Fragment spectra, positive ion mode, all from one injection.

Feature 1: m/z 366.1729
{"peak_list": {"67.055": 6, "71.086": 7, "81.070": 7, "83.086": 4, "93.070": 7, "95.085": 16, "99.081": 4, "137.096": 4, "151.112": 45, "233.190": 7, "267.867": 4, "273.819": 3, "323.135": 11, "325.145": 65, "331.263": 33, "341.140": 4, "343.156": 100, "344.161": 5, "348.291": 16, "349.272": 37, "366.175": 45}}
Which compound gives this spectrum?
Low-mass fragments fit 151.112 C10H15O+, 95.085 C7H11+, 93.070 C7H9+, 81.070 C6H9+, 71.086 C5H11+, 67.055 C5H7+. Retention time: 6.4 min.

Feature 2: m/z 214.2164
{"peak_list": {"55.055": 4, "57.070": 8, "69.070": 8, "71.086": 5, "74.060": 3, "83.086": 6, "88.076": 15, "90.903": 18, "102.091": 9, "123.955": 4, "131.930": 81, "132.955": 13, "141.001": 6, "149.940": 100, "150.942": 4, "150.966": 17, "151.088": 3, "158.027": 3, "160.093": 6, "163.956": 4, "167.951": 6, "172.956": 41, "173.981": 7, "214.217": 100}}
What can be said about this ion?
The ion is C13H28NO+. This scan alone may not settle the call. Much of the strong signal is not assigned to this ion. Retention time: 6.4 min.

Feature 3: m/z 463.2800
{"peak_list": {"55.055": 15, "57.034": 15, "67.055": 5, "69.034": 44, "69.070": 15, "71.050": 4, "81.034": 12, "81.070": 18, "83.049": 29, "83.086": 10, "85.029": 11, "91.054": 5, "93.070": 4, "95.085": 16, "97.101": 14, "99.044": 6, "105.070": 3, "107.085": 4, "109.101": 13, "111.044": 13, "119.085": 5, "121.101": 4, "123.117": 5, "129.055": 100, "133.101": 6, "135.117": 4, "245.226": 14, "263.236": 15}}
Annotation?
Low-mass fragments fit 133.101 C10H13+, 129.055 C6H9O3+, 123.117 C9H15+, 119.085 C9H11+, 111.044 C6H7O2+, 109.101 C8H13+, 99.044 C5H7O2+, 97.101 C7H13+, 95.085 C7H11+, 91.054 C7H7+, 85.029 C4H5O2+, 83.086 C6H11+, 83.049 C5H7O+, 81.070 C6H9+, 81.034 C5H5O+, 69.070 C5H9+, 69.034 C4H5O+, 57.034 C3H5O+, 55.055 C4H7+. Retention time: 6.4 min.

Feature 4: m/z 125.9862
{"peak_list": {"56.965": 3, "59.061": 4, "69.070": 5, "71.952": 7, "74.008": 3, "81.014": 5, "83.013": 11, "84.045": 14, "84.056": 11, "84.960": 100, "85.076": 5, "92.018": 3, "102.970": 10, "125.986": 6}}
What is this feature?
No confident match or formula. Retention time: 6.4 min.

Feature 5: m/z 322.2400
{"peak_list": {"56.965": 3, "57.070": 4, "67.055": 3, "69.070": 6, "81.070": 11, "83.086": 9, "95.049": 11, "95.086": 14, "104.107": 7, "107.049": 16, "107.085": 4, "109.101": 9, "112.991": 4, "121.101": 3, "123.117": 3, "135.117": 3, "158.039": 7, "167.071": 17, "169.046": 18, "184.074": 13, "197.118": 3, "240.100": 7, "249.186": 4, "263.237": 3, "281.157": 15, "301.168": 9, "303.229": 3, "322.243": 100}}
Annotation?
Low-mass fragments fit 121.101 C9H13+, 109.101 C8H13+, 107.085 C8H11+, 107.049 C7H7O+, 104.107 C5H14NO+, 95.086 C7H11+, 95.049 C6H7O+, 83.086 C6H11+, 81.070 C6H9+, 69.070 C5H9+, 67.055 C5H7+, 57.070 C4H9+. Often a marker: 104.107 (choline); isomers are possible. Retention time: 6.4 min.

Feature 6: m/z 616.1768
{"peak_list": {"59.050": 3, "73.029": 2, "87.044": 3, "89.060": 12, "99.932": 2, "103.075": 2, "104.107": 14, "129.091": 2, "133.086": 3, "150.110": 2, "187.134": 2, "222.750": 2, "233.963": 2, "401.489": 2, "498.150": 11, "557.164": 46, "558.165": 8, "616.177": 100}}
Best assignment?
Formula candidates: C28H30N3O13+ (74% of fragment height). Low-mass fragments fit 133.086 C6H13O3+, 104.107 C5H14NO+, 89.060 C4H9O2+, 87.044 C4H7O2+, 73.029 C3H5O2+, 59.050 C3H7O+. Often a marker: 104.107 (choline), 89.060 (polyethylene glycol unit); isomers are possible. Retention time: 6.5 min.

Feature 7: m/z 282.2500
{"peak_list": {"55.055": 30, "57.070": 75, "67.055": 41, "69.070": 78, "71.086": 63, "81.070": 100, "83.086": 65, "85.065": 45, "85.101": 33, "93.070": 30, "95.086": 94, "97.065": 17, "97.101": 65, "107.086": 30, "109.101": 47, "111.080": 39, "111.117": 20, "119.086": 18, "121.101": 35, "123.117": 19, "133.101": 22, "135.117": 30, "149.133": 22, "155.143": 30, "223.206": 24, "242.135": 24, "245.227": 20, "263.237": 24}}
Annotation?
Low-mass fragments fit 85.101 C6H13+, 81.070 C6H9+, 71.086 C5H11+, 69.070 C5H9+, 67.055 C5H7+, 57.070 C4H9+, 55.055 C4H7+. Retention time: 6.5 min.

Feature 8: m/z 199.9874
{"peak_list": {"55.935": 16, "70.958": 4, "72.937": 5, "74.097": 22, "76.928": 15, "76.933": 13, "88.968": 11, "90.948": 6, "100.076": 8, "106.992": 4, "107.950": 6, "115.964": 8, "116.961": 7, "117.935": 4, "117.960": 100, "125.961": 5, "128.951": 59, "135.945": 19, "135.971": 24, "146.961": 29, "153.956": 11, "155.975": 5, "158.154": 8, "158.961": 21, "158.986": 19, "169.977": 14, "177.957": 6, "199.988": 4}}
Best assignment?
Reads as inorganic or metal-containing ion. Estimated probability 0.80. Retention time: 6.5 min.

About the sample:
Sample origin: Mus musculus
Acquired on: Q Exactive
Sample: extract: methanol-water (4:1); method: C18 reverse phase, positive mode, Q Exactive; treatment: control (no sleep deprivation); strain: C57BL/6N; material: serum; health: healthy
Dataset: ONR Primary - plasma
Accession: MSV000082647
